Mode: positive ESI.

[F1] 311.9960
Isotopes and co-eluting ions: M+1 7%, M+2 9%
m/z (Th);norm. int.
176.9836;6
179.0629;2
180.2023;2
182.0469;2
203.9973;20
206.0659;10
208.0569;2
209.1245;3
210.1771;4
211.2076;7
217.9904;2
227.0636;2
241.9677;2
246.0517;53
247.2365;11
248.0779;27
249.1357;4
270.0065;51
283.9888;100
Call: Reads as inorganic or metal-containing ion. This scan alone may not settle the call. Observed at 3345 s. Collision energy 35.

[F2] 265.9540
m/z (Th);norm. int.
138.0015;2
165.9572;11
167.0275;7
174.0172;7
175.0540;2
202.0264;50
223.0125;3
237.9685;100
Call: Reads as inorganic or metal-containing ion. This scan alone may not settle the call. Observed at 3344 s. Collision energy 35.

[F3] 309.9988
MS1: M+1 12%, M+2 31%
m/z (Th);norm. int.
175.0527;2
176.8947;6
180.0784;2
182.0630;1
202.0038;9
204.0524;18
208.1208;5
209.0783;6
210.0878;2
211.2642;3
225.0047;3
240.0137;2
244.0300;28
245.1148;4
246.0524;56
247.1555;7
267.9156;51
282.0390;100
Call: Reads as inorganic or metal-containing ion. This scan alone may not settle the call. Observed at 3344 s. Collision energy 35.

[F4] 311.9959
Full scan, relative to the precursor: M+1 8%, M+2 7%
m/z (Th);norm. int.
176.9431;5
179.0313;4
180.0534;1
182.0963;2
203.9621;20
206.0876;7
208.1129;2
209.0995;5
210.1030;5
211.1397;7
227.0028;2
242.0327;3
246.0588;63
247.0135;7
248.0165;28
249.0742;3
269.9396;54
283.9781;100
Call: Reads as inorganic or metal-containing ion. This scan alone may not settle the call. Observed at 3330 s. Collision energy 35.

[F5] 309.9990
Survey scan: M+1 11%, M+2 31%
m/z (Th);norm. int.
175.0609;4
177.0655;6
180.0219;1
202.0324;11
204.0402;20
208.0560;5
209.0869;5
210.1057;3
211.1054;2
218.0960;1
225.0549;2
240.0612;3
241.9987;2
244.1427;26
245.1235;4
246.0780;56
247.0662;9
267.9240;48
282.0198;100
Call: Reads as inorganic or metal-containing ion. This scan alone may not settle the call. Observed at 3332 s. Collision energy 35.

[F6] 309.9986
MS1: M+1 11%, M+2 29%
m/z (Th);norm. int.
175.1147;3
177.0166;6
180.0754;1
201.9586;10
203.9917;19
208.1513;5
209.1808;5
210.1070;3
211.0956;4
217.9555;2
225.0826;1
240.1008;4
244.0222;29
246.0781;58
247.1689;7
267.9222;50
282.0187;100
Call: Reads as inorganic or metal-containing ion. This scan alone may not settle the call. Observed at 3331 s. Collision energy 35.

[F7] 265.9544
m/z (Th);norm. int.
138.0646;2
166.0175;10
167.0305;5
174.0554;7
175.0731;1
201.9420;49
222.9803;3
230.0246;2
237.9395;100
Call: Reads as inorganic or metal-containing ion. This scan alone may not settle the call. Observed at 3328 s. Collision energy 35.

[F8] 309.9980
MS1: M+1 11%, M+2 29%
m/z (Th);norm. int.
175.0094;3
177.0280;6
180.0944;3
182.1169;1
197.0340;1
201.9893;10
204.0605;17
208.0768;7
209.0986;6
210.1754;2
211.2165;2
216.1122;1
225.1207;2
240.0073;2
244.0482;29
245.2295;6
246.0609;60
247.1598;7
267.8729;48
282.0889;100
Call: Reads as inorganic or metal-containing ion. This scan alone may not settle the call. Observed at 3343 s. Collision energy 35.

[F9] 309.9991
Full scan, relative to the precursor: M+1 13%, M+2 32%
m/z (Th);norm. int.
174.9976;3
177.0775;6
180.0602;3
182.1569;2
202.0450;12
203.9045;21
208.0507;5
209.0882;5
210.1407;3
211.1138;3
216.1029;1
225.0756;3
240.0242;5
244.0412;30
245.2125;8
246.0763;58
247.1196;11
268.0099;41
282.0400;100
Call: Reads as inorganic or metal-containing ion. This scan alone may not settle the call. Observed at 3335 s. Collision energy 35.

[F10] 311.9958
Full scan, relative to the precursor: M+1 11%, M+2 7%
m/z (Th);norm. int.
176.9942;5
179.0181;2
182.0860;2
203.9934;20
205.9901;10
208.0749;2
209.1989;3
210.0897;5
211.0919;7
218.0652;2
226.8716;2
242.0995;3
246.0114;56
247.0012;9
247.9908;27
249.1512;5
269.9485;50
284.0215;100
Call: Reads as inorganic or metal-containing ion. This scan alone may not settle the call. Observed at 3340 s. Collision energy 35.

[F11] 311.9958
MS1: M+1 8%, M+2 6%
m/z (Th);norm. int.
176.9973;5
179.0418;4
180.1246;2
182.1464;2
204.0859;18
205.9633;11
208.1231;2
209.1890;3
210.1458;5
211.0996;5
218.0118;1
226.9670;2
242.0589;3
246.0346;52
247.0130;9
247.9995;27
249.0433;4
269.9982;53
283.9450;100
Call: Reads as metal adduct ion. This scan alone may not settle the call. Observed at 3342 s. Collision energy 35.

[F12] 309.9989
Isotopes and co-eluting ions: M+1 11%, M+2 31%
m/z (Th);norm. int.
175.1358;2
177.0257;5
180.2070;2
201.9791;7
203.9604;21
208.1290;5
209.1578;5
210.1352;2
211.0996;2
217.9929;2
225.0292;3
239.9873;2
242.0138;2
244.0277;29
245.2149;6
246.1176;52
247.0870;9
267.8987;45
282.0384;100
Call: Reads as inorganic or metal-containing ion. This scan alone may not settle the call. Observed at 3337 s. Collision energy 35.

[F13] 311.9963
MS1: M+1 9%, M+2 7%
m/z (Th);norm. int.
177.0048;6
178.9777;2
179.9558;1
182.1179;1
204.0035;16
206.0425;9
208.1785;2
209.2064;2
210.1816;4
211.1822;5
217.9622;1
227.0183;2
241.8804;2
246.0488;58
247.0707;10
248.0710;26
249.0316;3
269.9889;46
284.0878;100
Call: Reads as inorganic or metal-containing ion. This scan alone may not settle the call. Observed at 3336 s. Collision energy 35.

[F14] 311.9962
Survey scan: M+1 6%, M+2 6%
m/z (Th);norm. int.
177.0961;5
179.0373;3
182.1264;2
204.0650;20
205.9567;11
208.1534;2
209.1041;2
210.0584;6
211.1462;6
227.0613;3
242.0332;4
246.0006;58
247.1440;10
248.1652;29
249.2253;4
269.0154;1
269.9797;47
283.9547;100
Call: Reads as inorganic or metal-containing ion. This scan alone may not settle the call. Observed at 3333 s. Collision energy 35.

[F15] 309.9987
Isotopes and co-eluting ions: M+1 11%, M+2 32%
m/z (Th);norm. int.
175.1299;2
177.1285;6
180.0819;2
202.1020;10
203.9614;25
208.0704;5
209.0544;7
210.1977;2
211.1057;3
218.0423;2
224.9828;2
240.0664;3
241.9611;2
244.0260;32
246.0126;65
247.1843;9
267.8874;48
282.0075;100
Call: Reads as inorganic or metal-containing ion. This scan alone may not settle the call. Observed at 3329 s. Collision energy 35.

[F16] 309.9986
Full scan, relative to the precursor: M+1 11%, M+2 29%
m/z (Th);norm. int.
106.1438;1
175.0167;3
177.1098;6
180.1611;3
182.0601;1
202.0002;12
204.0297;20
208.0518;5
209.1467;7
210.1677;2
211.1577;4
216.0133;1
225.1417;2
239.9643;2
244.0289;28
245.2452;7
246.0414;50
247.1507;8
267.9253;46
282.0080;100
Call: Reads as inorganic or metal-containing ion. This scan alone may not settle the call. Observed at 3340 s. Collision energy 35.

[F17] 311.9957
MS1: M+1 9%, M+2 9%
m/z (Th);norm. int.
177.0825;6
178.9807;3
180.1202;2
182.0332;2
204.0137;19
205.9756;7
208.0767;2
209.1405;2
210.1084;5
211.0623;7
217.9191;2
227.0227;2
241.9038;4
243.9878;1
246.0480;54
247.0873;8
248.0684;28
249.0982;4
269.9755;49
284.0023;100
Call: Reads as inorganic or metal-containing ion. This scan alone may not settle the call. Observed at 3331 s. Collision energy 35.

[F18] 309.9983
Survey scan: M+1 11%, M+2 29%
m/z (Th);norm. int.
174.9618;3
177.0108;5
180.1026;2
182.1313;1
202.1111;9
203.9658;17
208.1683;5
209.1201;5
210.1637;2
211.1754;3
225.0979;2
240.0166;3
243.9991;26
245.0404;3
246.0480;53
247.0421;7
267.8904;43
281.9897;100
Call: Reads as inorganic or metal-containing ion. This scan alone may not settle the call. Observed at 3334 s. Collision energy 35.

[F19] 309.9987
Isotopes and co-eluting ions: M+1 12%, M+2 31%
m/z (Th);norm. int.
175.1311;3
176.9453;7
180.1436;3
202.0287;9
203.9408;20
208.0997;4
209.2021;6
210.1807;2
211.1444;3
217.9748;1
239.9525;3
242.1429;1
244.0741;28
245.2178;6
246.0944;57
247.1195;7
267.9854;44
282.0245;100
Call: Reads as inorganic or metal-containing ion. This scan alone may not settle the call. Observed at 3338 s. Collision energy 35.

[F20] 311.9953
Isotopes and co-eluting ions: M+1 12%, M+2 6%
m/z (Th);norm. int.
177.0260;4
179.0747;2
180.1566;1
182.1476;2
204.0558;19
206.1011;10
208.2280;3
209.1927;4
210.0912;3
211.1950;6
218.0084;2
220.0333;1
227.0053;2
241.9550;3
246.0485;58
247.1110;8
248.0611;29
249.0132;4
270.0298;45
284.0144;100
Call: Reads as inorganic or metal-containing ion. This scan alone may not settle the call. Observed at 3334 s. Collision energy 35.

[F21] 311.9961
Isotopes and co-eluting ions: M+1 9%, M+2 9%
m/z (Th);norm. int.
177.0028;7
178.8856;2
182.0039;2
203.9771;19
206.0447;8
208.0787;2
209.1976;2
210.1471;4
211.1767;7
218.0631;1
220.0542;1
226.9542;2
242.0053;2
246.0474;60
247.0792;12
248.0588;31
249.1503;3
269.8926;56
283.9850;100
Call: Reads as inorganic or metal-containing ion. This scan alone may not settle the call. Observed at 3337 s. Collision energy 35.

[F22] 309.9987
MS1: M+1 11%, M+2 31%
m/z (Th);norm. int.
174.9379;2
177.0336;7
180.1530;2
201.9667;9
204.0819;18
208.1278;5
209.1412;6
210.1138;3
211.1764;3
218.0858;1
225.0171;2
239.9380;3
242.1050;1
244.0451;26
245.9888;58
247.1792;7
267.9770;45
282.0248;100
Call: Reads as inorganic or metal-containing ion. This scan alone may not settle the call. Observed at 3342 s. Collision energy 35.

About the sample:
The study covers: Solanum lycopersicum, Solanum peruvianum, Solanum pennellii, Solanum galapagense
MS platform: LTQ-FT (Thermo Fisher Scientific)
Run details: tissue: fruit; cultivar: LA0716; organism: Solanum pennellii
Project: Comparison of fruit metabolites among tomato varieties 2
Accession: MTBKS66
